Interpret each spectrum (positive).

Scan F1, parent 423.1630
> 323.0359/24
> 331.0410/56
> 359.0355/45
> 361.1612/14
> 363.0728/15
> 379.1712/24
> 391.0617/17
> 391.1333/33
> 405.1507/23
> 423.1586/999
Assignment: Precursor loses H2O to 405.1507, CO2 to 379.1712. No confident formula. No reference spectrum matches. Retention time: 334 s.

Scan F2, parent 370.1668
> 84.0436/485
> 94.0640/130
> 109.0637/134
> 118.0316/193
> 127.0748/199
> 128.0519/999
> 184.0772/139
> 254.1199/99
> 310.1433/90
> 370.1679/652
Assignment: Likely formula C18H27NO5S ([M+H]+, ion C18H28NO5S+). Retention time: 316 s.
Peaks: m/z 84.0436 C4H6NO+; m/z 94.0640 C6H8N+; m/z 109.0637 C7H9O+; m/z 118.0316 C4H8NOS+; m/z 127.0748 C7H11O2+; m/z 128.0519 C6H10NS+; m/z 184.0772 C9H14NOS+; m/z 254.1199 C13H20NO2S+; m/z 370.1679 precursor

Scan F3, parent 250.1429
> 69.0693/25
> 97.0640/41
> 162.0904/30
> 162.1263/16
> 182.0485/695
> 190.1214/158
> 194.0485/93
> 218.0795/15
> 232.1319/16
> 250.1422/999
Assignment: The ion is C14H20NO3+. Retention time: 376 s.

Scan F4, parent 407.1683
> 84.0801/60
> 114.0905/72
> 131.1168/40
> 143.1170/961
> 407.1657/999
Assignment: The ion is C21H27O8+. This scan alone may not settle the call. Retention time: 370 s.

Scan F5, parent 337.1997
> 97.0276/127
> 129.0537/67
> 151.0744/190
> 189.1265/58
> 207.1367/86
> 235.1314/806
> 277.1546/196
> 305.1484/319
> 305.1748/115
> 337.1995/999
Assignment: Likely formula C19H28O5 ([M+H]+, ion C19H29O5+). Retention time: 382 s.
Peaks: m/z 97.0276 C5H5O2+; m/z 129.0537 C6H9O3+; m/z 151.0744 C9H11O2+; m/z 189.1265 C13H17O+; m/z 207.1367 C13H19O2+; m/z 235.1314 C14H19O3+; m/z 337.1995 precursor

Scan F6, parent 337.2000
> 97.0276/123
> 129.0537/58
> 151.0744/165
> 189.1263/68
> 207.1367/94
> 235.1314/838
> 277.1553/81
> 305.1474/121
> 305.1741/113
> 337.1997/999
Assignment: Likely formula C19H28O5 ([M+H]+, ion C19H29O5+). Retention time: 380 s.
Peaks: m/z 97.0276 C5H5O2+; m/z 129.0537 C6H9O3+; m/z 151.0744 C9H11O2+; m/z 189.1263 C13H17O+; m/z 207.1367 C13H19O2+; m/z 235.1314 C14H19O3+; m/z 337.1997 precursor

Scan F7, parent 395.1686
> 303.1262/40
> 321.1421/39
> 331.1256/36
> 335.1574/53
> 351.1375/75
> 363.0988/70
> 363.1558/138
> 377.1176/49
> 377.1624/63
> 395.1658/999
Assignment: Ion formula probably C20H27O8+. Retention time: 310 s.

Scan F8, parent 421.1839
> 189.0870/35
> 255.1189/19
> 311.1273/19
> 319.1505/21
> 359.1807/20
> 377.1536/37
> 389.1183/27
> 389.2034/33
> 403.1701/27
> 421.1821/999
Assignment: The ion is C22H29O8+. This scan alone may not settle the call. Retention time: 374 s.

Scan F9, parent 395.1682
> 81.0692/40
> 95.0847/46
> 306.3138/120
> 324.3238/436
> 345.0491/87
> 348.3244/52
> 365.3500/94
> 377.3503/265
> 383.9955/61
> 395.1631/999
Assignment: The ion is C20H27O8+. This scan alone may not settle the call. Retention time: 349 s.

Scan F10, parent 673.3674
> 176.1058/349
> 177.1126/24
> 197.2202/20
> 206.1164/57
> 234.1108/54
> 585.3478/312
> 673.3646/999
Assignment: Formula candidates: C36H53N2O10+ (85% of fragment height). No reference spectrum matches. Retention time: 354 s.

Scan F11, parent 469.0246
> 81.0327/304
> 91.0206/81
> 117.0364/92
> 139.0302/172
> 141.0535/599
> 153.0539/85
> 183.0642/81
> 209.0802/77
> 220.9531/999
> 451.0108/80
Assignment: Small ions: 153.0539 C8H9O3+, 141.0535 C7H9O3+, 81.0327 C5H5O+. No confident formula. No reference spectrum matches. Retention time: 326 s.

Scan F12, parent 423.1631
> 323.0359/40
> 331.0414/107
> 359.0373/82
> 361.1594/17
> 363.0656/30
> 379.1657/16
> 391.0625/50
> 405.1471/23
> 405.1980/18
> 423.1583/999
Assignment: The ion is C21H27O9+. This scan alone may not settle the call. Retention time: 335 s.

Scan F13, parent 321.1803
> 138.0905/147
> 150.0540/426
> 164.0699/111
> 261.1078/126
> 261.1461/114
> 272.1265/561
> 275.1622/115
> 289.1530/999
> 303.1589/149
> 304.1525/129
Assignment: Ion formula probably C17H25N2O4+. Retention time: 354 s.
Peaks: m/z 138.0905 C8H12NO+; m/z 150.0540 C8H8NO2+; m/z 164.0699 C9H10NO2+; m/z 261.1461 C16H21O3+; m/z 272.1265 C16H18NO3+; m/z 289.1530 C16H21N2O3+; m/z 304.1525 C17H22NO4+

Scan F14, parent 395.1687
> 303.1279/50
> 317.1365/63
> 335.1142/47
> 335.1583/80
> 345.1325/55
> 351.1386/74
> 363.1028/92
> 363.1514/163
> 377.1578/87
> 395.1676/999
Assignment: Likely formula C20H26O8 ([M+H]+, ion C20H27O8+). Retention time: 335 s.

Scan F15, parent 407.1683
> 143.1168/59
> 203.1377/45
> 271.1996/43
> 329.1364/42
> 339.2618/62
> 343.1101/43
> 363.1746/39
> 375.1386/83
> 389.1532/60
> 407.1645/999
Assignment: Small ions: 143.1168 C7H15N2O+. No confident formula. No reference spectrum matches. Retention time: 373 s.

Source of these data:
Source given for the study: environmental samples
Mass spectrometer: LTQ Orbitrap Elite
Material: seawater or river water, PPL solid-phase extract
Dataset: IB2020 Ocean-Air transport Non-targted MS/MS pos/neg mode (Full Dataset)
